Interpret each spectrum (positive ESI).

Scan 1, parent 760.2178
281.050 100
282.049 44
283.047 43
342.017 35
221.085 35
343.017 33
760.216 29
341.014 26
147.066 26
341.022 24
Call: Reads as siloxane background ion. Estimated probability 0.95. Retention 508 s. Collision energy 15.

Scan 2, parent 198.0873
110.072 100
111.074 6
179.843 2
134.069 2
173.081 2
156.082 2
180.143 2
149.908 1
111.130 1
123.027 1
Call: Likely N-Acetylhistidine, CC(=O)NC(Cc1cnc[nH]1)C(=O)O (C8H11N3O3, [M+H]+). Estimated probability 0.87. Retention 509 s. Collision energy 15.
Candidates for C8H11N3O3 [M+H]+, with the chance of each: N-Acetylhistidine, CC(=O)NC(Cc1cnc[nH]1)C(=O)O, p=0.87; not listed, p=0.13
Assigned peaks: 110.072 C5H8N3+ histidine immonium

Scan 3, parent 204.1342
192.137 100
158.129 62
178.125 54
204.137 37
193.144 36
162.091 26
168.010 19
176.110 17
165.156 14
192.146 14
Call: Composition C8H18N3O3+; not identified further. A better scan would help confirm this. Much of the strong signal is not assigned to this ion. Retention 512 s. Collision energy 15.

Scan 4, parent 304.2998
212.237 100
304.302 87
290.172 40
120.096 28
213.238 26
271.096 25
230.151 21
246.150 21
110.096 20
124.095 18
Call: [M]+ of C21H38N; a weak lead is Benzododecinium, CCCCCCCCCCCC[N+](C)(C)Cc1ccccc1 or something close to it. Much of the strong signal is not assigned to this ion. Retention 512 s. Collision energy 15.

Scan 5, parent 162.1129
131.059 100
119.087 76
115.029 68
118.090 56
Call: Tentative composition C7H16NO3+. Much of the strong signal is not assigned to this ion. Retention 513 s. Collision energy 15.

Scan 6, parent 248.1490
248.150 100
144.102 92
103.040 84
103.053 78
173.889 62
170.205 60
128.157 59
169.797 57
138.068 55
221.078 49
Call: Tentative composition C11H22NO5+. A better scan would help confirm this. Much of the strong signal is not assigned to this ion. Retention 516 s. Collision energy 15.

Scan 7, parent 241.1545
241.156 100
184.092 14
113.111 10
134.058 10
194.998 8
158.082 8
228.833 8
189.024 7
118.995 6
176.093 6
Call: Tentative composition C12H21N2O3+. The call may need more than this one scan. Retention 520 s. Collision energy 15.

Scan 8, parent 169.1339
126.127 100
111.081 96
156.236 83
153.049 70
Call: Tentative composition C9H17N2O+. A better scan would help confirm this. Estimated probability 0.83. Retention 521 s. Collision energy 15.
Candidates for C9H16N2O [M+H]+, with the chance of each: 1-(1-azabicyclo[3.2.1]octan-5-yl)-N-methoxymethanimine, CON=CC12CCCN(CC1)C2, p=0.13; CNC(=O)C1CC2CNCC2C1, p=0.06; 1-acetamidopyrrolizidine, CC(=O)NC1CCN2CCCC12, p=0.04; 2,8-dimethyl-1-oxa-3,8-diazaspiro[4.5]dec-2-ene, CC1=NCC2(CCN(C)CC2)O1, p=0.04; not listed, p=0.73
Assigned peaks: 111.081 C7H11O+ (loss of C2H6N2); 126.127 C8H16N+ (loss of HNCO)

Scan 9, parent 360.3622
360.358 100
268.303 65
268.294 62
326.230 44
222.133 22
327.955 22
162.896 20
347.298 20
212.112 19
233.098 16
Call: Tentative composition C25H46N+. Much of the strong signal is not assigned to this ion. Retention 522 s. Collision energy 15.

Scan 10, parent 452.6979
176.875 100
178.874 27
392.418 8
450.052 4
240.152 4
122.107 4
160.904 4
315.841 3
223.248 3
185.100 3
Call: Reads as inorganic or metal-containing ion. Estimated probability 0.80. Retention 529 s. Collision energy 15.

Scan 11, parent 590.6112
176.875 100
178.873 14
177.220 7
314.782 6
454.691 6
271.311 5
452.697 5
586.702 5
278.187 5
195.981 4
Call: Reads as inorganic or metal-containing ion. Estimated probability 0.80. Retention 534 s. Collision energy 15.

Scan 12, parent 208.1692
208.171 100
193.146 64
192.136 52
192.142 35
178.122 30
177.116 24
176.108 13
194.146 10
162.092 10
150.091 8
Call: Tentative composition C13H22NO+. Another ion of the same compound would help confirm this. Retention 539 s. Collision energy 15.

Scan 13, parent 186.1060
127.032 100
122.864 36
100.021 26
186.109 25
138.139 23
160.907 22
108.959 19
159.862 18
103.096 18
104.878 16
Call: Composition C8H16N3S+; not identified further. Possibly formed in the source. Much of the strong signal is not assigned to this ion. Retention 540 s. Collision energy 15.

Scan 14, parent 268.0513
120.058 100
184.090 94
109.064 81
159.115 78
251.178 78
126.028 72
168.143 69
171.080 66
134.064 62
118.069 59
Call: Tentative composition C9H15KN3O2S+. Another ion of the same compound would help confirm this. Much of the strong signal is not assigned to this ion. Retention 541 s. Collision energy 15.

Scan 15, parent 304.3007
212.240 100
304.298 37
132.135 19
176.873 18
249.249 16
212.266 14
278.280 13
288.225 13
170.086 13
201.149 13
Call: Composition C21H38N+; not identified further. A better scan would help confirm this. Much of the strong signal is not assigned to this ion. Retention 545 s. Collision energy 15.

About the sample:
MS platform: Waters SYNAPT G2-S
